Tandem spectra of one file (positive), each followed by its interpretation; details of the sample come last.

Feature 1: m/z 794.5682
794.5643[0.13] [precursor],782.5666[0.17],780.5593[0.17] [C44H79NO8P+ loss of CH2]
749.5078[0.14] [C43H74O8P+ loss of C2H7N],737.5000[0.25],723.4933[0.10] [C41H72O8P+ loss of C4H9N]
625.5175[0.13],591.5330[0.10] [C38H71O4+],184.0730[1.00]
146.9818[0.46]
Call: Likely formula C45H80NO8P ([M+H]+, ion C45H81NO8P+). Likely class: Glycerophospholipids. It comes off at 547 s.

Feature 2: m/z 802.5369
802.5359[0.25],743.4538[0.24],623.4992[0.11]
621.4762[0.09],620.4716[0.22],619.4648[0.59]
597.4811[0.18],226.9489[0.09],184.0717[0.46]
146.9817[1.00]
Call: Tentative composition C46H77NO8P+. It comes off at 554 s.

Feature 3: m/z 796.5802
796.5802[0.11] [precursor],737.5175[0.17] [C42H74O8P+ loss of C3H9N],721.4928[0.08]
614.5141[0.11] [C39H68NO4+],613.5159[0.14],613.4761[0.09]
270.9853[0.08],226.9522[0.17],184.0747[0.79]
146.9817[1.00]
Call: Tentative composition C45H83NO8P+. Likely class: Glycerophospholipids. It comes off at 557 s.

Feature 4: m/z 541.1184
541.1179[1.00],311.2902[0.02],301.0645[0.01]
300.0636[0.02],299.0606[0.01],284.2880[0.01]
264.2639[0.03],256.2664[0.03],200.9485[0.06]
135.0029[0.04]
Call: Reads as siloxane background ion. A better scan would help confirm this. It comes off at 560 s.

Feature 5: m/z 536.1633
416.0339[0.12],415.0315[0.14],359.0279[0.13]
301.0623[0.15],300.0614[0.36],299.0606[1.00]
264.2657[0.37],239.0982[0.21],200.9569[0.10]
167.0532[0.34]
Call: Reads as siloxane background ion. A better scan would help confirm this. It comes off at 561 s.

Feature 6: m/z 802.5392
802.5299[0.56] [precursor],744.4681[0.12],743.4612[0.32] [C43H68O8P+ loss of C3H9N]
621.4788[0.15],620.4785[0.17],619.4656[0.39]
362.9292[0.20],226.9538[0.23],184.0726[1.00]
146.9839[0.40] [C4H4O4P+]
Call: Probably PC 38:8, C46H76NO8P, as [M+H]+. It comes off at 567 s.

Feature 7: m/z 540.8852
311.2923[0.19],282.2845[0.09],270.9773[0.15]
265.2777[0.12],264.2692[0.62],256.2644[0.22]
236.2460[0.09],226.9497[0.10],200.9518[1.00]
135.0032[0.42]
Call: Reads as inorganic or metal-containing ion. A better scan would help confirm this. It comes off at 569 s.

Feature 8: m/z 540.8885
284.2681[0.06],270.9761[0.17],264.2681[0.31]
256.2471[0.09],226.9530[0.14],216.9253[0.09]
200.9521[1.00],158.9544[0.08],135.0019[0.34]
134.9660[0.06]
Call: Reads as inorganic or metal-containing ion. It comes off at 573 s.

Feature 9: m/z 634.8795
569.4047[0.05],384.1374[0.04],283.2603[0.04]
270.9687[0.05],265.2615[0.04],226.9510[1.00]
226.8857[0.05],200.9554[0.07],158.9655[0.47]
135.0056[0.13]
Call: Reads as inorganic or metal-containing ion. It comes off at 579 s.

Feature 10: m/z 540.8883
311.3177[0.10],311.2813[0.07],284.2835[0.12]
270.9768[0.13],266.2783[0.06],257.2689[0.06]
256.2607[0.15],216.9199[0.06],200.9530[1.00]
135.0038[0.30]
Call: Reads as inorganic or metal-containing ion. It comes off at 579 s.

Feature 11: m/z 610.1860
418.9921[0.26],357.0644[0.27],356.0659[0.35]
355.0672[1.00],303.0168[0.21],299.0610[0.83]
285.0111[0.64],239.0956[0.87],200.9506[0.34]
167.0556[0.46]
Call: Reads as siloxane background ion. It comes off at 585 s.

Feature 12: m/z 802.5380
802.5397[0.46] [precursor],744.4631[0.21] [C42H67NO8P+ loss of C4H10],743.4758[0.26]
743.4442[0.24],619.4645[0.24],362.9266[0.18]
270.9763[0.24],226.9477[0.35],184.0730[1.00]
146.9826[0.41] [C4H4O4P+]
Call: Likely formula C46H78NO9P ([M+H-H2O]+, ion C46H77NO8P+). Likely class: Glycerophospholipids. It comes off at 586 s.

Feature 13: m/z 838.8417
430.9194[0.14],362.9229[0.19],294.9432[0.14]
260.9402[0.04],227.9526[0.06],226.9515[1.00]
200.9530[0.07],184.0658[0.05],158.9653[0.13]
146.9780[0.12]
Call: Probably not a sample metabolite as such: salt cluster ion, C12H8O20F6Na11+. It comes off at 599 s.

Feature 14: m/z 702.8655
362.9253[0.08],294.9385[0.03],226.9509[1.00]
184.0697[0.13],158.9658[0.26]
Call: Probably not a sample metabolite as such: salt cluster ion, C10O10F15Na6+. It comes off at 600 s.

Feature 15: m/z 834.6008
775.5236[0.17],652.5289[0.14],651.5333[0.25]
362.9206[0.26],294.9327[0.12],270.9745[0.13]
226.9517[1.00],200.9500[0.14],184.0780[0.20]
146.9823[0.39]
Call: The ion is C48H85NO8P+. A better scan would help confirm this. Much of the strong signal is not assigned to this ion. It comes off at 601 s.

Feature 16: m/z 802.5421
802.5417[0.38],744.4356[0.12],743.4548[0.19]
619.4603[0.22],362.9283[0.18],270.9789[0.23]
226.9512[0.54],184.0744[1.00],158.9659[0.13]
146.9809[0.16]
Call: Tentative composition C46H77NO8P+. It comes off at 604 s.

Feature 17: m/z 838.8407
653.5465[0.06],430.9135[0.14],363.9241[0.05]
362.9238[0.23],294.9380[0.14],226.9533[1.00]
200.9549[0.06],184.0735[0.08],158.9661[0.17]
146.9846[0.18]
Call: Probably not a sample metabolite as such: salt cluster ion, C12H8O20F6Na11+. It comes off at 607 s.

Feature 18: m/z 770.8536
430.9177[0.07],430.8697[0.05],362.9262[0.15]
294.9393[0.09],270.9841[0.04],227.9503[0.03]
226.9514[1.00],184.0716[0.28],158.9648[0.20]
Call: Probably not a sample metabolite as such: salt cluster ion, C11H7O18F6Na10+. It comes off at 608 s.

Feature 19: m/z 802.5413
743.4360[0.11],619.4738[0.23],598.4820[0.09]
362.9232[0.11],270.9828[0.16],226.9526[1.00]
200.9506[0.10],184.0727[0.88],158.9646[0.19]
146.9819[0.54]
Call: Tentative composition C46H77NO8P+. Much of the strong signal is not assigned to this ion. It comes off at 622 s.

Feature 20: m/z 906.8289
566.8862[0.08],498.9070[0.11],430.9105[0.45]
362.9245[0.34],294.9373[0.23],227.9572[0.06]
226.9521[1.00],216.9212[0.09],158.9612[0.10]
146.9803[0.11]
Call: Probably not a sample metabolite as such: salt cluster ion, C13H13O26Na14+. It comes off at 625 s.

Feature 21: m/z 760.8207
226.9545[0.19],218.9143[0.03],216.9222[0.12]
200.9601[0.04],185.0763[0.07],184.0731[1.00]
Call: Probably not a sample metabolite as such: salt cluster ion, C10H10O20ClNa12+. A better scan would help confirm this. It comes off at 625 s.

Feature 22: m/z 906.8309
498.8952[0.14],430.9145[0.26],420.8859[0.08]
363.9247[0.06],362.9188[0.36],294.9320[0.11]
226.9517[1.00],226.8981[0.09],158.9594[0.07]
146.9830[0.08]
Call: Probably not a sample metabolite as such: salt cluster ion, C13H13O26Na14+. A better scan would help confirm this. It comes off at 628 s.

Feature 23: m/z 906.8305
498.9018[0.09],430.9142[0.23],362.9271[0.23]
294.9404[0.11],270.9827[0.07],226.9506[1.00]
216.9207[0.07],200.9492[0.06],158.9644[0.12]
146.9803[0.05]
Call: Probably not a sample metabolite as such: salt cluster ion, C13H13O26Na14+. It comes off at 630 s.

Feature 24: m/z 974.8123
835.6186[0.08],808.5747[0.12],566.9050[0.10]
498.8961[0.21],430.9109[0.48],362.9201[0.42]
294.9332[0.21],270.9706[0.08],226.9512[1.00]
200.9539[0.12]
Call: Tentative composition C63H108NO6+. A better scan would help confirm this. Much of the strong signal is not assigned to this ion. It comes off at 631 s.

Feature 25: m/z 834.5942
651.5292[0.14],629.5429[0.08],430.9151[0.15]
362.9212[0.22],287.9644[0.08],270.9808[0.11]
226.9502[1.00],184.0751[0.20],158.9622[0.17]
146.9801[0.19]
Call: Tentative composition C48H85NO8P+. A better scan would help confirm this. Much of the strong signal is not assigned to this ion. It comes off at 637 s.

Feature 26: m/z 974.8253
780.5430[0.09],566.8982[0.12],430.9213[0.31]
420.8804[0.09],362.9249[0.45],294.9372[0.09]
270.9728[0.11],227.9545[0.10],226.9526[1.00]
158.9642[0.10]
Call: Tentative composition C63H108NO6+. A better scan would help confirm this. Much of the strong signal is not assigned to this ion. It comes off at 639 s.

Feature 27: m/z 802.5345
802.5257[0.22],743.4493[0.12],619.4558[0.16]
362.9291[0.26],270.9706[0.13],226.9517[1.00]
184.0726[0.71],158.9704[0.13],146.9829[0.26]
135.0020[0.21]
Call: The ion is C44H78NNaO8P+. This ion alone may not settle the call. It comes off at 640 s.

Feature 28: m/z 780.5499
721.4774[0.10] [C41H70O8P+ loss of C3H9N],599.4996[0.14],597.4852[0.10]
595.4798[0.08],575.5043[0.08] [C37H67O4+],226.9520[0.16]
200.9501[0.08],185.0760[0.08],184.0717[1.00]
146.9816[0.43]
Call: Likely formula C44H78NO8P ([M+H]+, ion C44H79NO8P+). Likely class: Glycerophospholipids. It comes off at 643 s.

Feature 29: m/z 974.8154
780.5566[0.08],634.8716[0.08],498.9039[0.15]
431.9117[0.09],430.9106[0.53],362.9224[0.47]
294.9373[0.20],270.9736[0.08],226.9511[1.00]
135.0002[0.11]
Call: Probably not a sample metabolite as such: salt cluster ion, C14H14O28Na15+. It comes off at 643 s.

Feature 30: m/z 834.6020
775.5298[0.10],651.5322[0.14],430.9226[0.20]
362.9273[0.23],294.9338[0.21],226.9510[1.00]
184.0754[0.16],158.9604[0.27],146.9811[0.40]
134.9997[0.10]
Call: Tentative composition C48H85NO8P+. A better scan would help confirm this. Much of the strong signal is not assigned to this ion. It comes off at 644 s.

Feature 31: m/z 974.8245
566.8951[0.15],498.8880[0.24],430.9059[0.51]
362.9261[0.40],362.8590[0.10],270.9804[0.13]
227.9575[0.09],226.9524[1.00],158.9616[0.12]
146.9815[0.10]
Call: Tentative composition C63H108NO6+. A better scan would help confirm this. Much of the strong signal is not assigned to this ion. It comes off at 646 s.

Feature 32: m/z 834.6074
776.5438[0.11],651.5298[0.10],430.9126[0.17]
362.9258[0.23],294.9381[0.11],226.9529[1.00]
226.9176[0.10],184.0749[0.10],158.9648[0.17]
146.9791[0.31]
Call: Tentative composition C48H85NO8P+. A better scan would help confirm this. Much of the strong signal is not assigned to this ion. It comes off at 646 s.

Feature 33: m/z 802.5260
802.5197[0.15],743.4565[0.20] [C41H69NaO8P+ loss of C3H9N],619.4650[0.21]
362.9232[0.14],270.9758[0.15],226.9531[0.84]
200.9553[0.14] [C4H3NaO6P+],184.0719[1.00],158.9632[0.19]
146.9830[0.55]
Call: Tentative composition C44H78NNaO8P+. Likely class: Glycerophospholipids. A better scan would help confirm this. It comes off at 648 s.

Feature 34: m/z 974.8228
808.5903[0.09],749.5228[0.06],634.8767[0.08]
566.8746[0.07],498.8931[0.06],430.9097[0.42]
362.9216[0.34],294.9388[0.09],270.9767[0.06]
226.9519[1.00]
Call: Probably not a sample metabolite as such: salt cluster ion, C14H14O28Na15+. It comes off at 649 s.

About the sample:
Source given for the study: animalia
Acquired on: maXis
Preparation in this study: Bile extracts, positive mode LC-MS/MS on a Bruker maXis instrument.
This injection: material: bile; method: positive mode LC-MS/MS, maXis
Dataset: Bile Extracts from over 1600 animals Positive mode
Keywords: Bile Acids, Animals, Bile Salts
